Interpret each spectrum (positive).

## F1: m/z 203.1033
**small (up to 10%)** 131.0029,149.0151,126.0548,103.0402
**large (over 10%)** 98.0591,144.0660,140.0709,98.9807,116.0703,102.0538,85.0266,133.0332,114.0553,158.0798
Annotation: Ion formula probably C8H15N2O4+. The call may need more than this one scan. Estimated probability 0.67. Eluted at 0.3 min.
Peaks: m/z 144.0660 C6H10NO3+ loss of C2H5NO; m/z 140.0709 C7H10NO2+ loss of CH5NO2; m/z 126.0548 C6H8NO2+ loss of C2H7NO2; m/z 116.0703 C5H10NO2+ loss of C3H5NO2; m/z 114.0553 C5H8NO2+ loss of C3H7NO2; m/z 102.0538 C4H8NO2+ loss of C4H7NO2; m/z 98.0591 C5H8NO+ loss of C3H7NO3

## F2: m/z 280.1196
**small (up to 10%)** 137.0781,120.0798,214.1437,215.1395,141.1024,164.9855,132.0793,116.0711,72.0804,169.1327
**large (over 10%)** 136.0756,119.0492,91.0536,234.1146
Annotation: Ion C14H18NO5+, likely [M+H]+ of C14H17NO5; structure open. Class: Carboxylic acids and derivatives. Estimated probability 0.74. Eluted at 0.6 min.
Peaks: m/z 136.0756 C8H10NO+ loss of C6H8O4; m/z 120.0798 C8H10N+ loss of C6H8O5; m/z 119.0492 C8H7O+ loss of C6H11NO4; m/z 116.0711 C5H10NO2+ loss of C9H8O3; m/z 91.0536 C7H7+ loss of C7H11NO5; m/z 72.0804 C4H10N+
Ranked candidates for C14H17NO5 [M+H]+: CC(=O)CCC(=O)NC(Cc1ccc(O)cc1)C(=O)O (in silico) 4%; CC(C)C(=O)C(=O)NC(Cc1ccc(O)cc1)C(=O)O (in silico) 4%; CCCC(=O)C(=O)NC(Cc1ccc(O)cc1)C(=O)O (in silico) 3%; other 89%

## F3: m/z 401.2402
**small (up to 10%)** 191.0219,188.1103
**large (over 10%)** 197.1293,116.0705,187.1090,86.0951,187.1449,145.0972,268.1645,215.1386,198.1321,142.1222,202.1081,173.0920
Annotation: Small ions: 173.0920 C7H13N2O3+, 145.0972 C6H13N2O2+, 116.0705 C5H10NO2+. Eluted at 2.3 min.

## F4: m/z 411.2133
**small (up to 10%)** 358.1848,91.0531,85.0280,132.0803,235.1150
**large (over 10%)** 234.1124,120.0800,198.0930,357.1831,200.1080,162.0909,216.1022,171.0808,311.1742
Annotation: Ion C20H31N2O7+, likely [M+H]+ of C20H30N2O7; structure open. A better scan would help confirm this. Estimated probability 0.74. Eluted at 3.2 min.
Peaks: m/z 311.1742 C19H23N2O2+ loss of CH8O5; m/z 234.1124 C13H16NO3+ loss of C7H15NO4; m/z 216.1022 C13H14NO2+ loss of C7H17NO5; m/z 171.0808 C12H11O+; m/z 162.0909 C10H12NO+; m/z 132.0803 C9H10N+; m/z 120.0800 C8H10N+; m/z 91.0531 C7H7+; m/z 85.0280 C4H5O2+

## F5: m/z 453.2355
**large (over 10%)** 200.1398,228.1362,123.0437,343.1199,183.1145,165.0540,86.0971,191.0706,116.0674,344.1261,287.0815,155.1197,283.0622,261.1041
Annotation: Small ions: 123.0437 C7H7O2+. Eluted at 3.2 min.

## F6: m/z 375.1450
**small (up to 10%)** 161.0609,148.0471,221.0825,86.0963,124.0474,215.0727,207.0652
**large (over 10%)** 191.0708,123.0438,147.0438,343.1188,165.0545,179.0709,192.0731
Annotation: Ion C20H23O7+, likely [M+H]+ of C20H22O7; structure open. Estimated probability 0.89. Eluted at 3.3 min.
Peaks: m/z 207.0652 C11H11O4+ loss of C9H12O3; m/z 191.0708 C11H11O3+ loss of C9H12O4; m/z 179.0709 C10H11O3+ loss of C10H12O4; m/z 165.0545 C9H9O3+; m/z 147.0438 C9H7O2+; m/z 123.0438 C7H7O2+

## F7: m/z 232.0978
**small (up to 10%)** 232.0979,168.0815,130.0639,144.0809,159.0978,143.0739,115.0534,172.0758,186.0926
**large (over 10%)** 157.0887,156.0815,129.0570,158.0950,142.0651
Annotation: Ion formula probably C13H14NO3+. The call may need more than this one scan. Estimated probability 0.73. Eluted at 4.1 min.
Peaks: m/z 232.0979 C13H14NO3+ precursor; m/z 168.0815 C12H10N+ loss of CH2O2 + H2O; m/z 157.0887 C11H11N+•; m/z 156.0815 C11H10N+ loss of C2H4O3; m/z 144.0809 C10H10N+ loss of C3H4O3; m/z 142.0651 C10H8N+ loss of C3H6O3; m/z 129.0570 C9H7N+•

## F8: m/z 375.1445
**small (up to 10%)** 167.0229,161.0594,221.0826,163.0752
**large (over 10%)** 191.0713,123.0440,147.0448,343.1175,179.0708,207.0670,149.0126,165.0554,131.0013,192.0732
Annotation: Precursor loses CH4O to 343.1175. Small ions: 123.0440 C7H7O2+. Eluted at 5.0 min.

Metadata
Organism or sample type: Malus domestica
Instrument: maXis
Strain: Granny
Method: maXis Impact HD, C18, positive
Extract: ethanol-water (9:1)
Material: apple cider
Repository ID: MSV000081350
